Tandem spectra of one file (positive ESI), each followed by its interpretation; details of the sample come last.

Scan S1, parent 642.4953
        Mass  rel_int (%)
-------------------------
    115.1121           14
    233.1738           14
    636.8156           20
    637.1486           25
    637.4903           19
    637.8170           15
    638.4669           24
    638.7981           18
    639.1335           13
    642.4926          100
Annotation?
Best ion formula, uncertain: C36H68NO8+. This scan alone may not settle the call. It comes off at 589 s.

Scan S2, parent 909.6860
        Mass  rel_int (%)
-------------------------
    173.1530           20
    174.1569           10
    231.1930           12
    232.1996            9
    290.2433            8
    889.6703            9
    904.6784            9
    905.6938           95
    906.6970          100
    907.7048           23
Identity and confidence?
Best ion formula, uncertain: C58H94NaO6+. Another ion of the same compound would help confirm this. It comes off at 476 s.

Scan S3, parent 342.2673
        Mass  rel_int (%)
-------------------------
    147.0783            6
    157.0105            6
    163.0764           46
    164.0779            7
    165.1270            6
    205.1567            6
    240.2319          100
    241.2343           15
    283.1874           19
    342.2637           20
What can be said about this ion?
Best ion formula, uncertain: C19H36NO4+. It comes off at 278 s.
Peaks:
- 147.0783: C10H11O+
- 165.1270: C11H17O+
- 240.2319: C15H30NO+
- 283.1874: C16H27O4+ (loss of C3H9N)
- 342.2637: C19H36NO4+ (precursor)

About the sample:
Species: Homo sapiens
Mass spectrometer: maXis
Material: skin swab
Data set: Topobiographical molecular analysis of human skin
